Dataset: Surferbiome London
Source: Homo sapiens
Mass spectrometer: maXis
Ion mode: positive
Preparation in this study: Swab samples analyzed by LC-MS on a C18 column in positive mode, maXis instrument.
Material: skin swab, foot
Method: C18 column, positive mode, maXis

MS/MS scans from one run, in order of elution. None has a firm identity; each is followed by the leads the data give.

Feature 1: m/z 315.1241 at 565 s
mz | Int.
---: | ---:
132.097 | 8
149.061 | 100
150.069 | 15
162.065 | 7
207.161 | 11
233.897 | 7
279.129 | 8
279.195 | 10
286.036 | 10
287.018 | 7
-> Best ion formula, uncertain: C18H19O5+. A better scan would help confirm this.

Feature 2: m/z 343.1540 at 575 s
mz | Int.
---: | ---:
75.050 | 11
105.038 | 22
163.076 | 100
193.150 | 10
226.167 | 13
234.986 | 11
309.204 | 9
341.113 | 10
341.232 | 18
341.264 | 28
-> The ion is C20H23O5+.

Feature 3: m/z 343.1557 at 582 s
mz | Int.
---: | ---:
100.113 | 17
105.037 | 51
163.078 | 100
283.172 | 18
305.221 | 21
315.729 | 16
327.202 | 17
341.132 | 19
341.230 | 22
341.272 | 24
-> Best ion formula, uncertain: C20H23O5+. Some main peaks are unassigned, so the spectrum may be mixed.

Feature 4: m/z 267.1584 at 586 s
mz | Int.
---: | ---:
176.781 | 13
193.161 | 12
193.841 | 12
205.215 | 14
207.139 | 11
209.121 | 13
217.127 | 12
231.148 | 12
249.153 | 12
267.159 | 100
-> Best ion formula, uncertain: C15H23O4+. A better scan would help confirm this.

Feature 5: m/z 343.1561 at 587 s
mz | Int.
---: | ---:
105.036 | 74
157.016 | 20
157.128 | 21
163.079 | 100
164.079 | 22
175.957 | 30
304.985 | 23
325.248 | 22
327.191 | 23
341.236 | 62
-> The ion is C20H23O5+. A better scan would help confirm this. Some main peaks are unassigned, so the spectrum may be mixed.

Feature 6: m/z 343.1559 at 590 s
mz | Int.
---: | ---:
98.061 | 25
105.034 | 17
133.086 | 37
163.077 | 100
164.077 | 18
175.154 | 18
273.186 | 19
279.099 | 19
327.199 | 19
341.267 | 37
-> The ion is C20H23O5+. A better scan would help confirm this. Some main peaks are unassigned, so the spectrum may be mixed.
